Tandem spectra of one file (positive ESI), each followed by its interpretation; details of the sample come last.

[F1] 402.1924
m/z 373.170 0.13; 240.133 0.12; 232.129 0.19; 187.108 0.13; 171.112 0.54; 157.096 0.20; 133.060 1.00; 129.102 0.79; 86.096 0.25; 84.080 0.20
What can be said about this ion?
Fragments with one fitting formula: 86.096 C5H12N+, 84.080 C5H10N+. Eluted at 1.9 min.

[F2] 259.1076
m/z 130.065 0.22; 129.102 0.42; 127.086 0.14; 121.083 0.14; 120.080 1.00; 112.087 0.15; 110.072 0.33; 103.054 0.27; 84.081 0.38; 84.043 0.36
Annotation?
Precursor loses C5H7NO3 to 130.065. Fragments with one fitting formula: 84.081 C5H10N+. Eluted at 2.2 min.

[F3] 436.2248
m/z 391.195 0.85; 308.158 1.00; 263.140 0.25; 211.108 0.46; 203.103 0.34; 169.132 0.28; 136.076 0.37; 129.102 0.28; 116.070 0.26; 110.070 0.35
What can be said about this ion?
Candidate ion formulas, none certain: C25H30N3O4+ (92% of fragment height). Fragments with one fitting formula: 116.070 C5H10NO2+. Eluted at 2.1 min.

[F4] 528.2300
m/z 342.164 0.25; 312.155 0.31 C14H22N3O5+; 288.192 0.49 C13H26N3O4+; 245.114 0.22 C10H17N2O5+; 215.138 0.30 C10H19N2O3+; 203.103 1.00 C8H15N2O4+; 201.123 0.38 C9H17N2O3+; 175.107 0.37 C7H15N2O3+; 171.113 0.35 C8H15N2O2+; 86.096 0.23 C5H12N+
Annotation?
Ion formula probably C22H34N5O10+. A better scan would help confirm this. Estimated probability 0.72. Eluted at 2.7 min.

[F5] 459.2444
m/z 262.126 0.26; 261.123 0.99; 245.114 0.16 C10H17N2O5+; 218.121 0.12; 217.118 1.00 C9H17N2O4+; 215.138 0.34 C10H19N2O3+; 197.128 0.60 C10H17N2O2+; 136.075 0.22 C8H10NO+; 129.102 0.22 C6H13N2O+; 116.069 0.11
Best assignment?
Ion C20H35N4O8+, likely [M+H]+ of C20H34N4O8; structure open. Class: Polypeptides. A better scan would help confirm this. Estimated probability 0.88. Eluted at 2.4 min.
Chance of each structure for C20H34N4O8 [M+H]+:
- CCC(C)C(NC(=O)C(N)CCC(=O)O)C(=O)N1CCCC1C(=O)NC(C(=O)O)C(C)O (in silico) 0.07
- CC(C)CC(NC(=O)C(N)CCC(=O)O)C(=O)N1CCCC1C(=O)NC(C(=O)O)C(C)O (in silico) 0.05
- not listed 0.88

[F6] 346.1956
m/z 229.118 0.63 C10H17N2O4+; 201.123 0.91 C9H17N2O3+; 187.111 0.25 C13H15O+; 183.112 1.00 C9H15N2O2+; 130.085 0.19 C6H12NO2+; 129.102 0.38 C6H13N2O+; 118.087 0.27 C5H12NO2+; 110.071 0.20 C5H8N3+; 102.055 0.40 C4H8NO2+; 86.095 0.31 C5H12N+
Best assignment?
Tentatively Glu-Val-Val, CC(C)C(NC(=O)C(NC(=O)C(N)CCC(=O)O)C(C)C)C(=O)O or a related isomer (C15H27N3O6, [M+H]+). Estimated probability 0.51. Eluted at 2.2 min.
Chance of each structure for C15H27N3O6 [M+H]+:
- Glu-Val-Val, CC(C)C(NC(=O)C(NC(=O)C(N)CCC(=O)O)C(C)C)C(=O)O 0.37
- not listed 0.63

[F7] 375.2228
m/z 312.192 0.33 C15H26N3O4+ (CH5NO2 lost); 229.156 0.31 C11H21N2O3+; 217.080 0.21 C8H13N2O5+; 199.180 0.22 C11H23N2O+; 171.112 0.39 C8H15N2O2+; 157.098 0.26 C7H13N2O2+; 153.103 0.35 C8H13N2O+; 143.117 1.00 C7H15N2O+; 129.101 0.79 C6H13N2O+; 86.096 0.48 C5H12N+
Which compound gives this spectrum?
Ion formula probably C16H31N4O6+. Estimated probability 0.61. Eluted at 2.1 min.

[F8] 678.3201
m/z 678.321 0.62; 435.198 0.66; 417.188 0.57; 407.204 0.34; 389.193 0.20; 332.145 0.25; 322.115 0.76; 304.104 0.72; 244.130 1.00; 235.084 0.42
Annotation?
Ion formula probably C29H44N9O10+. Estimated probability 0.61. Eluted at 2.4 min.

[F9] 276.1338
m/z 259.109 0.05 C14H15N2O3+ (NH3 lost); 231.111 0.21 C13H15N2O2+ (CH3NO lost); 203.115 0.06; 186.092 0.19 C12H12NO+ (C2H6N2O2 lost); 136.076 0.06 C8H10NO+; 121.084 0.10; 120.080 1.00 C8H10N+; 110.069 0.06; 103.055 0.09 C8H7+; 84.045 0.13 C4H6NO+
Which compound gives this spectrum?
Tentatively Cyclo(S-Phe-S-Gln), NC(=O)CCC1NC(=O)C(Cc2ccccc2)NC1=O or a related isomer (C14H17N3O3, [M+H]+). Class: Carboxylic acids and derivatives. Estimated probability 0.64. Eluted at 2.1 min.
Chance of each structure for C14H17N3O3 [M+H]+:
- Cyclo(S-Phe-S-Gln), NC(=O)CCC1NC(=O)C(Cc2ccccc2)NC1=O 0.64
- not listed 0.36

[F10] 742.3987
m/z 742.399 1.00 C33H56N7O12+ (precursor); 643.330 0.20 C28H47N6O11+ (C5H9NO lost); 595.345 0.16; 497.279 0.15; 496.277 0.50; 468.282 0.27; 397.208 0.51; 383.193 0.49; 369.214 0.20; 284.125 0.73
Which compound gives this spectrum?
Tentatively CCC(C)C(NC(=O)C(CCC(=O)O)NC(=O)CNC(=O)C1CCCN1C(=O)C(N)C(C)C)C(=O)NC(C(=O)NC(CCC(=O)O)C(=O)O)C(C)C or a related isomer (C33H55N7O12, [M+H]+). Estimated probability 0.62. Eluted at 3.1 min.
Chance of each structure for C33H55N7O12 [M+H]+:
- CCC(C)C(NC(=O)C(CCC(=O)O)NC(=O)CNC(=O)C1CCCN1C(=O)C(N)C(C)C)C(=O)NC(C(=O)NC(CCC(=O)O)C(=O)O)C(C)C 0.62
- CC(C)CC(NC(=O)C(CCC(=O)O)NC(=O)CNC(=O)C1CCCN1C(=O)C(N)C(C)C)C(=O)NC(C(=O)NC(CCC(=O)O)C(=O)O)C(C)C (in silico) 0.03
- not listed 0.35

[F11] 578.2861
m/z 428.214 0.28; 376.189 0.30; 350.138 0.20; 332.127 0.21; 314.171 0.51; 266.124 0.21; 235.119 0.24; 229.155 1.00 C11H21N2O3+; 217.121 0.46; 185.092 0.28 C8H13N2O3+
Identity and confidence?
Ion formula probably C24H44N5O9S+. A better scan would help confirm this. Estimated probability 0.70. Eluted at 2.7 min.

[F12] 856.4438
m/z 856.443 0.26 C37H62N9O14+ (precursor); 644.335 0.27; 643.332 1.00; 610.321 0.11; 496.278 0.23; 398.212 0.09; 397.210 0.45; 369.214 0.16; 284.125 0.57; 186.124 0.08 C8H16N3O2+
Identity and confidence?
Ion C37H62N9O14+, likely [M+H]+ of C37H61N9O14; structure open. Class: Carboxylic acids and derivatives. Estimated probability 0.85. Eluted at 3.2 min.
Chance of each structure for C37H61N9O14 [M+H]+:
- CCC(C)C(NC(=O)C(CCC(=O)O)NC(=O)CNC(=O)C1CCCN1C(=O)C(NC(=O)C(N)CC(N)=O)C(C)C)C(=O)NC(C(=O)NC(CCC(=O)O)C(=O)O)C(C)C (in silico) 0.07
- CC(C)CC(NC(=O)C(CCC(=O)O)NC(=O)CNC(=O)C1CCCN1C(=O)C(NC(=O)C(N)CC(N)=O)C(C)C)C(=O)NC(C(=O)NC(CCC(=O)O)C(=O)O)C(C)C (in silico) 0.04
- not listed 0.89

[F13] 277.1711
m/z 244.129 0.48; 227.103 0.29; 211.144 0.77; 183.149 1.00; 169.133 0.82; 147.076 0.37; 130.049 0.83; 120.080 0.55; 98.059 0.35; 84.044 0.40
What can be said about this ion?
Not annotated. Eluted at 3.0 min.

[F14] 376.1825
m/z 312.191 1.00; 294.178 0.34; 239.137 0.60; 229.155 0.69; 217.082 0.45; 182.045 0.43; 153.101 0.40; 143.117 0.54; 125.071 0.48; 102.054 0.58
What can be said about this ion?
Fragments with one fitting formula: 102.054 C4H8NO2+. Eluted at 1.9 min.

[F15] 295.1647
m/z 165.054 0.55 C9H9O3+; 136.069 0.49; 130.065 0.30 C9H8N+; 129.101 0.72 C6H13N2O+; 123.043 0.32 C7H7O2+; 120.080 1.00 C8H10N+; 119.050 0.29 C8H7O+; 110.071 0.79; 107.050 0.68 C7H7O+; 86.096 0.56 C5H12N+
Best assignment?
[M+H]+ of C15H22N2O4; probably H-Tyr-Leu-OH, CC(C)CC(NC(=O)C(N)Cc1ccc(O)cc1)C(=O)O or a near isomer. Class: Carboxylic acids and derivatives. A better scan would help confirm this. Estimated probability 0.84. Eluted at 2.0 min.

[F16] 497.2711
m/z 331.160 0.04 C13H23N4O6+; 240.170 0.04; 231.116 0.09; 230.113 1.00 C9H16N3O4+; 213.086 0.15; 212.103 0.03; 156.082 0.03; 155.081 0.40 C7H11N2O2+; 133.061 0.09 C4H9N2O3+; 127.086 0.26 C6H11N2O+
Annotation?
Tentatively CCC(C)C(NC(=O)C1CCCN1C(=O)CN)C(=O)N1CCCC1C(=O)NC(CC(N)=O)C(=O)O or a related isomer (C22H36N6O7, [M+H]+). Class: Polypeptides. Estimated probability 0.52. Eluted at 2.5 min.
Chance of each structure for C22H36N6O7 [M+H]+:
- CCC(C)C(NC(=O)C1CCCN1C(=O)CN)C(=O)N1CCCC1C(=O)NC(CC(N)=O)C(=O)O 0.30
- CC(C)CC(NC(=O)C1CCCN1C(=O)CN)C(=O)N1CCCC1C(=O)NC(CC(N)=O)C(=O)O (in silico) 0.10
- not listed 0.60

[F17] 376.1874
m/z 312.191 0.08; 279.134 0.16 C14H19N2O4+ (C5H7NO lost); 261.122 0.07 C14H17N2O3+; 234.131 0.10; 233.128 1.00 C13H17N2O2+; 155.082 0.05 C7H11N2O2+; 137.078 0.06; 136.076 0.94 C8H10NO+; 119.049 0.06 C8H7O+; 116.070 0.42 C5H10NO2+
What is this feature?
Tentatively Pro-Tyr-Pro, O=C(NC(Cc1ccc(O)cc1)C(=O)N1CCCC1C(=O)O)C1CCCN1 or a related isomer (C19H25N3O5, [M+H]+). Estimated probability 0.63. Eluted at 2.2 min.
Chance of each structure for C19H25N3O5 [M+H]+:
- Pro-Tyr-Pro, O=C(NC(Cc1ccc(O)cc1)C(=O)N1CCCC1C(=O)O)C1CCCN1 0.63
- Tyr-Pro-Pro, NC(Cc1ccc(O)cc1)C(=O)N1CCCC1C(=O)N1CCCC1C(=O)O 0.08
- not listed 0.29

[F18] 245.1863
m/z 197.128 0.22 C10H17N2O2+ (C2H8O lost); 139.999 0.38; 132.103 0.18 C6H14NO2+; 130.085 0.18 C6H12NO2+; 129.100 0.26; 120.080 1.00 C8H10N+; 103.057 0.18; 86.096 0.51 C5H12N+; 84.080 0.26 C5H10N+; 84.044 0.35 C4H6NO+
Annotation?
Ion C12H25N2O3+, likely [M+H]+ of C12H24N2O3; structure open. Class: Carboxylic acids and derivatives. A better scan would help confirm this. Estimated probability 0.79. Eluted at 2.7 min.
Chance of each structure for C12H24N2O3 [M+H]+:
- Leucylleucine, CC(C)CC(N)C(=O)NC(CC(C)C)C(=O)O 0.15
- H-Leu-Ile-OH, CCC(C)C(NC(=O)C(N)CC(C)C)C(=O)O 0.03
- not listed 0.82

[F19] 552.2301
m/z 366.166 0.04; 350.131 0.03; 261.124 0.03; 204.105 0.09; 203.103 1.00 C8H15N2O4+; 187.071 0.07 C7H11N2O4+; 159.076 0.11 C6H11N2O3+; 137.079 0.07; 136.075 0.71 C8H10NO+; 119.049 0.03
Annotation?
Tentatively CC(NC(=O)C(N)CC(=O)O)C(=O)NC(Cc1ccc(O)cc1)C(=O)N1CCCC1C(=O)NC(CO)C(=O)O or a related isomer (C24H33N5O10, [M+H]+). Class: Polypeptides. Estimated probability 0.55. Eluted at 1.9 min.
Chance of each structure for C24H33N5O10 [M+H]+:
- CC(NC(=O)C(N)CC(=O)O)C(=O)NC(Cc1ccc(O)cc1)C(=O)N1CCCC1C(=O)NC(CO)C(=O)O 0.55
- not listed 0.45

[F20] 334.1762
m/z 264.142 0.14; 263.139 1.00 C14H19N2O3+ (C3H5NO lost); 229.117 0.07 C10H17N2O4+; 170.060 0.06 C11H8NO+; 166.086 0.08 C9H12NO2+; 141.101 0.24 C7H13N2O+; 136.075 0.07 C8H10NO+; 129.102 0.07 C6H13N2O+; 120.080 0.23 C8H10N+; 98.059 0.06 C5H8NO+
What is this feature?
Tentatively Ala-Pro-Phe, CC(N)C(=O)N1CCCC1C(=O)NC(Cc1ccccc1)C(=O)O or a related isomer (C17H23N3O4, [M+H]+). Estimated probability 0.64. Eluted at 2.8 min.
Chance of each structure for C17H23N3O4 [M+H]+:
- Ala-Pro-Phe, CC(N)C(=O)N1CCCC1C(=O)NC(Cc1ccccc1)C(=O)O 0.64
- not listed 0.36

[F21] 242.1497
m/z 197.127 0.37 C10H17N2O2+ (CH3NO lost); 147.114 0.21 C6H15N2O2+ (C5H5NO lost); 130.085 0.24 C6H12NO2+; 129.102 0.15 C6H13N2O+; 120.080 1.00 C8H10N+; 110.070 0.13 C5H8N3+; 103.053 0.18 C8H7+; 86.095 0.24 C5H12N+; 84.080 0.21 C5H10N+; 84.045 0.18 C4H6NO+
Annotation?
Ion C11H20N3O3+, likely [M+H]+ of C11H19N3O3; structure open. Class: Carboxylic acids and derivatives. Estimated probability 0.75. Eluted at 2.1 min.
Chance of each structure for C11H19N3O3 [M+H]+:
- CC(C)CC1NC(=O)C(CCC(N)=O)NC1=O 0.37
- 3-(5-butan-2-yl-3,6-dioxopiperazin-2-yl)propanamide, CCC(C)C1NC(=O)C(CCC(N)=O)NC1=O (in silico) 0.03
- not listed 0.60

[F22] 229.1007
m/z 212.037 0.05; 182.101 0.08; 181.097 0.49 C9H13N2O2+ (CH4S lost); 158.096 0.09; 153.101 0.29 C8H13N2O+ (C2H4OS lost); 143.073 0.08; 126.073 0.09; 125.071 1.00 C6H9N2O+; 84.080 0.07 C5H10N+; 84.044 0.09 C4H6NO+
What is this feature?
Ion C10H17N2O2S+, likely [M+H]+ of C10H16N2O2S; structure open. A better scan would help confirm this. Estimated probability 0.92. Eluted at 2.6 min.
Chance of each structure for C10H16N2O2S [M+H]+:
- cyclo(methionylpropyl), CSCCC1NC(=O)C2CCCN2C1=O 0.37
- not listed 0.63

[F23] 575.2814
m/z 575.282 0.20 C27H39N6O8+ (precursor); 428.212 1.00; 331.160 0.54; 245.128 0.48 C14H17N2O2+; 243.134 0.19; 226.118 0.37 C10H16N3O3+; 217.133 0.80 C13H17N2O+; 217.082 0.20; 215.139 0.51 C10H19N2O3+; 120.081 0.29 C8H10N+
Annotation?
[M+H]+ of C27H38N6O8; probably NC(=O)CCC(NC(=O)C1CCCN1C(=O)C1CCCN1C(=O)C(N)Cc1ccccc1)C(=O)NC(CO)C(=O)O or a near isomer. Estimated probability 0.74. Eluted at 2.3 min.
Chance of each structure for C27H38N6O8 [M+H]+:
- NC(=O)CCC(NC(=O)C1CCCN1C(=O)C1CCCN1C(=O)C(N)Cc1ccccc1)C(=O)NC(CO)C(=O)O 0.74
- not listed 0.26

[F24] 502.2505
m/z 286.176 0.11 C13H24N3O4+; 244.128 0.11; 215.137 0.09; 201.124 0.13 C9H17N2O3+; 199.070 0.18; 189.087 0.10 C7H13N2O4+; 187.107 1.00 C8H15N2O3+; 171.078 0.08 C7H11N2O3+; 126.055 0.12 C6H8NO2+; 86.095 0.12 C5H12N+
What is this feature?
Ion C21H36N5O9+, likely [M+H]+ of C21H35N5O9; structure open. A better scan would help confirm this. Estimated probability 0.82. Eluted at 2.0 min.

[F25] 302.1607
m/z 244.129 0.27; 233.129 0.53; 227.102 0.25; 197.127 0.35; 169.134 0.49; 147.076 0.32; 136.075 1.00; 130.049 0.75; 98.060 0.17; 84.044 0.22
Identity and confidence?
Unassigned. Eluted at 2.8 min.

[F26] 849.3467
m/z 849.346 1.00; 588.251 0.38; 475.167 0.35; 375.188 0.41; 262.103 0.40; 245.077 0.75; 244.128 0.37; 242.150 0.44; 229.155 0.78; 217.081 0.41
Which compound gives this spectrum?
Not annotated. Eluted at 2.3 min.

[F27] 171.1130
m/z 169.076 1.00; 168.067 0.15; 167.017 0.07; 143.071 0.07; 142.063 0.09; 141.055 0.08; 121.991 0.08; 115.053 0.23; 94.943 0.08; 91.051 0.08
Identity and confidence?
Ion formula probably C8H15N2O2+. Some main peaks are unassigned, so the spectrum may be mixed. Eluted at 2.9 min.

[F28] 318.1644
m/z 300.171 1.00; 244.166 0.28 C11H22N3O3+ (C2H2O3 lost); 227.117 0.49; 181.098 0.23 C9H13N2O2+; 153.101 0.24 C8H13N2O+; 147.113 0.21 C6H15N2O2+; 136.075 0.29 C8H10NO+; 129.102 0.41 C6H13N2O+; 125.070 0.20 C6H9N2O+; 120.080 0.26 C8H10N+
What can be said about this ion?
Ion formula probably C13H24N3O6+. A better scan would help confirm this. Estimated probability 0.66. Eluted at 2.5 min.

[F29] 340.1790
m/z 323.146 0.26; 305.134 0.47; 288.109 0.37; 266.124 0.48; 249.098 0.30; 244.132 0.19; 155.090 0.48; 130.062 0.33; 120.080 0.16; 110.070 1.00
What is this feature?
Likely metal adduct ion. Estimated probability 0.62. Eluted at 2.0 min.

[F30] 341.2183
m/z 244.165 0.60 C11H22N3O3+ (C5H7NO lost); 156.078 0.55 C6H10N3O2+; 147.112 0.47 C6H15N2O2+; 136.076 0.52 C8H10NO+; 130.084 0.48; 129.102 0.95 C6H13N2O+; 120.080 0.56 C8H10N+; 110.071 1.00 C5H8N3+; 86.095 0.61 C5H12N+; 84.080 0.85 C5H10N+
What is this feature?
Ion formula probably C16H29N4O4+. This ion alone may not settle the call. Estimated probability 0.77. Eluted at 2.6 min.

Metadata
Source given for the study: environmental samples
Acquired on: maXis
Preparation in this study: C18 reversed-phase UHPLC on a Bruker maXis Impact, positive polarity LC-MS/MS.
Material: bacterial isolate
Setting: cave
Project: Cave Bacteria Metabolic Profiling
